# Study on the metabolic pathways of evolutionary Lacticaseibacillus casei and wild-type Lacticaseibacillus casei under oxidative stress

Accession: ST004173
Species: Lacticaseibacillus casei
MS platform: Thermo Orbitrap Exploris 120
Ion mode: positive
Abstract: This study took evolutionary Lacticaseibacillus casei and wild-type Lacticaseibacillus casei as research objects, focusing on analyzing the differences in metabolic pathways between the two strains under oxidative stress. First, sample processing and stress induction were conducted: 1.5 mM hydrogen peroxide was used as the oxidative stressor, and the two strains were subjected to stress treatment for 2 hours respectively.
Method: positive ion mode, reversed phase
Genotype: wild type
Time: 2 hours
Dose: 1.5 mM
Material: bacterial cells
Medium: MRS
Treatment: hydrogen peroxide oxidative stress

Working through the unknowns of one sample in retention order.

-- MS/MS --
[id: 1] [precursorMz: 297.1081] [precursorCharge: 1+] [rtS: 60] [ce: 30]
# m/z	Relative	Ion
136.076	100	C8H10NO+ (loss of C5H7NO5)
Likely Tyrosyl-Aspartate, NC(Cc1ccc(O)cc1)C(=O)NC(CC(=O)O)C(=O)O or a close isomer (C13H16N2O6, [M+H]+).
Candidates for C13H16N2O6 [M+H]+, with the chance of each: Tyrosyl-Aspartate, NC(Cc1ccc(O)cc1)C(=O)NC(CC(=O)O)C(=O)O 0.72; something else 0.28

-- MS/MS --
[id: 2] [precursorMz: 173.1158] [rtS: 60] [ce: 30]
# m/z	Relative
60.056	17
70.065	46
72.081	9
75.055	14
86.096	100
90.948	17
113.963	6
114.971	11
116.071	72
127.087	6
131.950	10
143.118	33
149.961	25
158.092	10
Low-mass fragments fit 158.092 C6H12N3O2+, 143.118 C7H15N2O+, 127.087 C6H11N2O+, 116.071 C5H10NO2+. No formula scored well. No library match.

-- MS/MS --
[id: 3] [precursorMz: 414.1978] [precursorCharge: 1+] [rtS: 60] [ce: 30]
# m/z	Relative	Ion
70.065	100	C4H8N+
86.060	7	C4H8NO+
127.087	14	C6H11N2O+
155.081	15	C7H11N2O2+
169.097	5	C8H13N2O2+
171.076	7	C7H11N2O3+
189.087	40	C7H13N2O4+
226.118	9	C10H16N3O3+ (loss of C7H12N2O4)
244.130	17	C10H18N3O4+ (loss of C7H10N2O3)
286.140	66	C12H20N3O5+ (loss of C5H8N2O2)
301.151	5	C12H21N4O5+ (loss of C5H7NO2)
343.168	5
C17H28N5O7+; most likely C17H27N5O7 as [M+H]+. No structure assigned.

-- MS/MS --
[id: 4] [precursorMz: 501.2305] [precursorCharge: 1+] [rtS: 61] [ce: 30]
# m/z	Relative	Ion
70.065	30	C4H8N+
86.060	9	C4H8NO+
127.087	100	C6H11N2O+
155.082	66	C7H11N2O2+
171.076	7	C7H11N2O3+
203.103	4	C8H15N2O4+
268.129	7	C12H18N3O4+
325.152	5
329.146	5	C13H21N4O6+ (loss of C7H12N2O3)
347.157	14	C13H23N4O7+ (loss of C7H10N2O2)
412.182	4	C17H26N5O7+ (loss of C3H7NO2)
444.209	10	C18H30N5O8+ (loss of C2H3NO)
501.227	5	precursor
Ion formula probably C20H33N6O9+. The call may need more than this one scan.

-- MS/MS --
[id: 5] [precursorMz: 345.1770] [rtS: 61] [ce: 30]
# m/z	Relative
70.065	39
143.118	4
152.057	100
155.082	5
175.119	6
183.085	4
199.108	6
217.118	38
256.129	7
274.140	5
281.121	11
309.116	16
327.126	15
C14H25N4O6+; most likely C14H24N4O6 as [M+H]+. No structure assigned. The spectrum may be mixed.

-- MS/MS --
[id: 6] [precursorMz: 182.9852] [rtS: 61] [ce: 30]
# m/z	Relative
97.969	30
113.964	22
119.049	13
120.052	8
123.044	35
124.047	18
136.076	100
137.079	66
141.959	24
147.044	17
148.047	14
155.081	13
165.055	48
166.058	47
No formula scored well. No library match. The spectrum may be mixed.

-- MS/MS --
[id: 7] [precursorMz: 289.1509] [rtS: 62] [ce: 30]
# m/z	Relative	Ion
70.065	10	C4H8N+
72.081	43	C4H10N+
84.081	7	C5H10N+
86.096	7	C5H12N+
87.055	6	C3H7N2O+
127.087	11	C6H11N2O+ (loss of C5H10N2O4)
129.102	19	C6H13N2O+ (loss of C5H8N2O4)
141.102	17	C7H13N2O+ (loss of C4H8N2O4)
152.071	10	C8H10NO2+ (loss of C3H11N3O3)
169.097	25	C8H13N2O2+ (loss of C3H8N2O3)
185.092	7	C8H13N2O3+ (loss of C3H8N2O2)
186.124	100	C8H16N3O2+ (loss of C3H5NO3)
214.119	7	C9H16N3O3+ (loss of C2H5NO2)
255.098	17
[M+H]+ of C11H20N4O5; a weak lead is Asn-Val-Gly, CC(C)C(NC(=O)C(N)CC(N)=O)C(=O)NCC(=O)O or something close to it.
Candidates for C11H20N4O5 [M+H]+, with the chance of each: Asn-Val-Gly, CC(C)C(NC(=O)C(N)CC(N)=O)C(=O)NCC(=O)O 0.56; something else 0.44

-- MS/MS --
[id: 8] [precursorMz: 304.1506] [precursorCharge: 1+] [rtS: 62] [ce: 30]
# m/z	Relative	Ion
72.081	100	C4H10N+
86.096	13	C5H12N+
102.055	6	C4H8NO2+
129.102	13	C6H13N2O+ (loss of C6H9NO5)
130.050	10	C5H8NO3+ (loss of C7H14N2O3)
148.060	29	C5H10NO4+ (loss of C7H12N2O2)
157.097	14	C7H13N2O2+ (loss of C5H9NO4)
170.045	7	C7H8NO4+ (loss of C5H14N2O2)
171.149	5	C9H19N2O+ (loss of C3H3NO5)
187.071	13	C7H11N2O4+ (loss of C5H11NO2)
205.082	55	C7H13N2O5+ (loss of C5H9NO)
[M+H]+ of C12H21N3O6; a weak lead is Val-Gly-Glu, CC(C)C(N)C(=O)NCC(=O)NC(CCC(=O)O)C(=O)O or something close to it. Class: Polypeptides.
Candidates for C12H21N3O6 [M+H]+, with the chance of each: Val-Gly-Glu, CC(C)C(N)C(=O)NCC(=O)NC(CCC(=O)O)C(=O)O 0.64; Val-Glu-Gly, CC(C)C(N)C(=O)NC(CCC(=O)O)C(=O)NCC(=O)O 0.03; something else 0.33

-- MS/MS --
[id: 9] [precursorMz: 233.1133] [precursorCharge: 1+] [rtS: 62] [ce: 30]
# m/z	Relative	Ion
58.065	61	C3H8N+ (loss of C6H9NO5)
72.081	5	C4H10N+ (loss of C5H7NO5)
84.044	38	C4H6NO+ (loss of C5H11NO4)
86.096	96	C5H12N+ (loss of C4H5NO5)
104.071	100	C4H10NO2+ (loss of C5H7NO3)
120.066	5	C4H10NO3+ (loss of C5H7NO2)
130.050	34	C5H8NO3+ (loss of C4H9NO2)
170.081	38	C8H12NO3+ (loss of CH5NO2)
216.087	27	C9H14NO5+ (loss of NH3)
233.113	12	precursor
[M+H]+ of C9H16N2O5, probably gamma-Glutamyl-2-aminobutyric acid, CCC(NC(=O)CCC(N)C(=O)O)C(=O)O. Class: Carboxylic acids and derivatives.
Candidates for C9H16N2O5 [M+H]+, with the chance of each: gamma-Glutamyl-2-aminobutyric acid, CCC(NC(=O)CCC(N)C(=O)O)C(=O)O 0.80; something else 0.20

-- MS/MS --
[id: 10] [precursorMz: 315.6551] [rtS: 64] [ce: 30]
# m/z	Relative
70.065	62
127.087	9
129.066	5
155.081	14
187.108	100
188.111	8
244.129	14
Low-mass fragments fit 70.065 C4H8N+. Commonly read as 70.065 (proline immonium), though other structures fit. No formula scored well. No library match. The spectrum may be mixed.

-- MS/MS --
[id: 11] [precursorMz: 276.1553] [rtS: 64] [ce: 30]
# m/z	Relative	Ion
72.081	37	C4H10N+
86.096	63	C5H12N+ (loss of C6H10N2O5)
127.039	12	C6H7O3+ (loss of C5H15N3O2)
129.102	18	C6H13N2O+ (loss of C5H9NO4)
132.102	28	C6H14NO2+ (loss of C5H8N2O3)
144.102	19	C7H14NO2+ (loss of C4H8N2O3)
159.076	15	C6H11N2O3+ (loss of C5H11NO2)
159.113	12	C7H15N2O2+ (loss of C4H7NO3)
173.128	88	C8H17N2O2+ (loss of C3H5NO3)
201.124	10	C9H17N2O3+ (loss of C2H5NO2)
212.128	20
230.139	100
248.149	12
258.133	59
C11H22N3O5+; most likely C11H21N3O5 as [M+H]+. No structure assigned.

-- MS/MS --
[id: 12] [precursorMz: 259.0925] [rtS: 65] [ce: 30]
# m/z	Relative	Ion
84.044	100	C4H6NO+ (loss of C6H9NO5)
84.081	5	C5H10N+ (loss of C5H5NO6)
86.096	6	C5H12N+ (loss of C5H3NO6)
102.055	10	C4H8NO2+ (loss of C6H7NO4)
130.050	46	C5H8NO3+ (loss of C5H7NO3)
148.060	31	C5H10NO4+ (loss of C5H5NO2)
167.082	4	C8H11N2O2+ (loss of C2H4O4)
195.076	7	C9H11N2O3+ (loss of CH2O2 + H2O)
241.082	14	C10H13N2O5+ (loss of H2O)
[M+H-H2O]+ of C10H16N2O7; a weak lead is Glu-glu, NC(CCC(=O)O)C(=O)NC(CCC(=O)O)C(=O)O or something close to it.
Candidates, with the chance of each: Glu-glu, NC(CCC(=O)O)C(=O)NC(CCC(=O)O)C(=O)O as [M+H-H2O]+ 0.54; PyroGlu-Glu, O=C(O)CCC(NC(=O)C1CCC(=O)N1)C(=O)O as [M+H]+ 0.17; .gamma.-Glutamyl-L-glutamic Acid, NC(CCC(=O)NC(CCC(=O)O)C(=O)O)C(=O)O as [M+H-H2O]+ 0.08; something else 0.21

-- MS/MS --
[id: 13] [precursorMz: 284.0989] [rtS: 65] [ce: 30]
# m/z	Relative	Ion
152.057	100	C5H6N5O+ (loss of C5H8O4)
C10H14N5O5+; most likely C10H13N5O5 as [M+H]+. No structure assigned. This scan alone may not settle the call.
Candidates for C10H13N5O5 [M+H]+, with the chance of each: Guanosine, Nc1nc2c(ncn2C2OC(CO)C(O)C2O)c(=O)[nH]1 0.22; something else 0.78

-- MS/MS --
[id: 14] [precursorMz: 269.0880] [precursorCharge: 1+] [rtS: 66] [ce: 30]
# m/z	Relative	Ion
137.046	100	C5H5N4O+ (loss of C5H8O4)
Ion formula C10H13N4O5+; adduct and structure open. This scan alone may not settle the call.
Candidates for C10H12N4O5 [M+H]+, with the chance of each: Inosine, O=c1nc[nH]c2c1ncn2C1OC(CO)C(O)C1O 0.14; Allopurinol riboside, OCC1OC(n2ncc3c(O)ncnc32)C(O)C1O 0.07; something else 0.79

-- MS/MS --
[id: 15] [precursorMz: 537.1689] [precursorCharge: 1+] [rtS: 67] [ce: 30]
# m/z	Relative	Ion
137.046	100	C5H5N4O+
Ion formula probably C20H25N8O10+. This scan alone may not settle the call.
Candidates for C10H12N4O5 [2M+H]+, with the chance of each: Inosine, O=c1nc[nH]c2c1ncn2C1OC(CO)C(O)C1O 0.30; something else 0.70

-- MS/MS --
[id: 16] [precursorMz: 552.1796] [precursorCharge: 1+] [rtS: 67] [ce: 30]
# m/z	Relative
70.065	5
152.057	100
Low-mass fragments fit 70.065 C4H8N+. No formula scored well. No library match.

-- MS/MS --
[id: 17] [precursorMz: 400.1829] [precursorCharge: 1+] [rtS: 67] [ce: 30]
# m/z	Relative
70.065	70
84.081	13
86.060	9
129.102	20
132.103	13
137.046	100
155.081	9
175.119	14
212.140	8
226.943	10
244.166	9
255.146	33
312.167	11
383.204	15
Candidate ion formulas, none certain: C16H26N5O7+ (80% of fragment height). Top candidate: [M+H]+ of C16H25N5O7. Assuming C16H26N5O7+: fragment formulas: 312.167 C13H22N5O4+, 255.146 C11H19N4O3+, 244.166 C11H22N3O3+, 212.140 C10H18N3O2+, 175.119 C6H15N4O2+, 155.081 C7H11N2O2+, 137.046 C5H5N4O+, 132.103 C6H14NO2+, 129.102 C6H13N2O+, 86.060 C4H8NO+, 84.081 C5H10N+, 70.065 C4H8N+. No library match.

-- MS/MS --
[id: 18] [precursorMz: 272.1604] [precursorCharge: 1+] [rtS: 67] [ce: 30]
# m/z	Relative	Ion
70.065	100	C4H8N+
72.081	8	C4H10N+
169.134	73	C9H17N2O+ (loss of C3H5NO3)
175.106	9
197.129	16	C10H17N2O2+ (loss of C2H5NO2)
Likely Pro-Val-Gly, CC(C)C(NC(=O)C1CCCN1)C(=O)NCC(=O)O or a close isomer (C12H21N3O4, [M+H]+).
Candidates for C12H21N3O4 [M+H]+, with the chance of each: Pro-Val-Gly, CC(C)C(NC(=O)C1CCCN1)C(=O)NCC(=O)O 0.80; something else 0.20

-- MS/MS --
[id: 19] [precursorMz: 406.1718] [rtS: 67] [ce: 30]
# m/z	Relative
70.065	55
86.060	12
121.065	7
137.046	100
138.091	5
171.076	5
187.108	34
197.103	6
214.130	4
Low-mass fragments fit 171.076 C7H11N2O3+, 137.046 C5H5N4O+, 121.065 C8H9O+, 86.060 C4H8NO+, 70.065 C4H8N+. Commonly read as 70.065 (proline immonium), though other structures fit. Candidate ion formulas, none certain: C18H24N5O6+ (84% of fragment height). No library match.

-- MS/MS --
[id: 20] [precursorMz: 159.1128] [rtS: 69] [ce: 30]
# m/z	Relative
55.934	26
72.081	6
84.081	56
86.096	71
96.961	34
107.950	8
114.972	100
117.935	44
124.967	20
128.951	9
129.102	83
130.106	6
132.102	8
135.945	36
Ion formula probably C7H15N2O2+. Much of the strong signal is not assigned to this ion.

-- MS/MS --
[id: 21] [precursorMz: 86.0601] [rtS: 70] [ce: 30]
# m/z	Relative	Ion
41.039	12	C3H5+ (loss of CH3NO)
43.054	33	C3H7+ (loss of HNCO)
44.049	100	C2H6N+ (loss of C2H2O)
69.070	16
86.060	52	precursor
C4H8NO+; most likely C4H7NO as [M+H]+. No structure assigned. The spectrum may be mixed.
Candidates for C4H7NO [M+H]+, with the chance of each: pyrrolidin-3-one, O=C1CCNC1 0.10; 2-methylazetidin-3-one, CC1NCC1=O 0.03; something else 0.87

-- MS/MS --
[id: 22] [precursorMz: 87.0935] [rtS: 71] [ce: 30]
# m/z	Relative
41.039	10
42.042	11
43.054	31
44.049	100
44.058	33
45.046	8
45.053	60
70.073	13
Possibly a dimer of the ion at 44.049. Low-mass fragments fit 44.049 C2H6N+, 43.054 C3H7+, 41.039 C3H5+. No formula scored well. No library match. The spectrum may be mixed.

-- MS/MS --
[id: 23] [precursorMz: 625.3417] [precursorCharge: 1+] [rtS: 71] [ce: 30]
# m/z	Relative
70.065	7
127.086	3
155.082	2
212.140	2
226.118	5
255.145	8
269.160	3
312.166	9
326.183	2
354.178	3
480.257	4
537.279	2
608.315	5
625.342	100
Precursor loses NH3 to 608.315. Low-mass fragments fit 155.082 C7H11N2O2+, 127.086 C6H11N2O+, 70.065 C4H8N+. Commonly read as 70.065 (proline immonium), though other structures fit. No formula scored well. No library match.

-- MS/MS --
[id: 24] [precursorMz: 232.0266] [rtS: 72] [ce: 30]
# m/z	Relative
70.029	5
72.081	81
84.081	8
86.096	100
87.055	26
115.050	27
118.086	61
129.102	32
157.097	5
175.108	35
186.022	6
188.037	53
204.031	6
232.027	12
Precursor loses CO2 to 188.037. No formula scored well. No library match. The spectrum may be mixed.

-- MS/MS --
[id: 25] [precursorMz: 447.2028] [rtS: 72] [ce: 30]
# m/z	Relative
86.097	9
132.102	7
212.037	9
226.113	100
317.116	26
Low-mass fragments fit 132.102 C6H14NO2+, 86.097 C5H12N+. No formula scored well. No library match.

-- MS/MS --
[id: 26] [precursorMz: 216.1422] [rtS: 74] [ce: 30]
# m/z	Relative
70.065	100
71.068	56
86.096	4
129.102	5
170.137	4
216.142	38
Likely H-Pro-Val-OH, CC(C)C(NC(=O)C1CCCN1)C(=O)O or a close isomer (C10H18N2O3, [M+H]+). Class: Carboxylic acids and derivatives. The selected precursor is its M+1 isotope peak.

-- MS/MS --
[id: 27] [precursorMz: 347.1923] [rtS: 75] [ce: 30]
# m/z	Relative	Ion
72.081	19	C4H10N+
84.081	10	C5H10N+
86.096	57	C5H12N+
101.071	13	C4H9N2O+
129.102	26	C6H13N2O+
130.050	43	C5H8NO3+
133.061	21	C4H9N2O3+
136.062	18
147.076	76	C5H11N2O3+
173.128	60	C8H17N2O2+ (loss of C6H10N2O4)
187.144	100	C9H19N2O2+ (loss of C5H8N2O4)
215.139	18	C10H19N2O3+ (loss of C4H8N2O3)
217.082	13	C8H13N2O5+ (loss of C6H14N2O)
235.092	10	C8H15N2O6+ (loss of C6H12N2)
C14H27N4O6+; most likely C14H26N4O6 as [M+H]+. No structure assigned.
Candidates for C14H26N4O6 [M+H]+, with the chance of each: Leu-Ser-Gln, CC(C)CC(N)C(=O)NC(CO)C(=O)NC(CCC(N)=O)C(=O)O 0.08; Ser-Leu-Gln, CC(C)CC(NC(=O)C(N)CO)C(=O)NC(CCC(N)=O)C(=O)O 0.06; something else 0.86

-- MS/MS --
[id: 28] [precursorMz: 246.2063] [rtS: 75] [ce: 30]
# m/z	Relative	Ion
62.060	13	C2H8NO+ (loss of C11H20O2)
72.081	21	C4H10N+ (loss of C9H18O3)
73.028	12	C3H5O2+ (loss of C10H23NO)
84.081	6	C5H10N+ (loss of C8H18O3)
86.096	15	C5H12N+ (loss of C8H16O3)
101.071	15
102.091	53	C5H12NO+ (loss of C8H16O2)
118.086	10	C5H12NO2+ (loss of C8H16O)
129.066	7
129.102	22
143.118	4
200.128	11
228.123	10
246.206	100	precursor
Ion formula probably C13H28NO3+. The spectrum may be mixed.

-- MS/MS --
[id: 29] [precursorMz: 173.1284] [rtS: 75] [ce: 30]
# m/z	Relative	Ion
55.054	5	C4H7+ (loss of C4H10N2O2)
70.065	11	C4H8N+ (loss of C4H9NO2)
72.081	100	C4H10N+ (loss of C4H7NO2)
84.081	34	C5H10N+ (loss of C3H7NO2)
86.096	20	C5H12N+ (loss of C3H5NO2)
114.971	5
116.070	19	C5H10NO2+ (loss of C3H7N)
118.086	11	C5H12NO2+ (loss of C3H5N)
127.086	5	C6H11N2O+ (loss of C2H6O)
128.107	15	C7H14NO+ (loss of CH3NO)
129.102	63	C6H13N2O+ (loss of C2H4O)
131.930	26
149.941	8
149.961	5
C8H17N2O2+; most likely C8H16N2O2 as [M+H]+. No structure assigned.
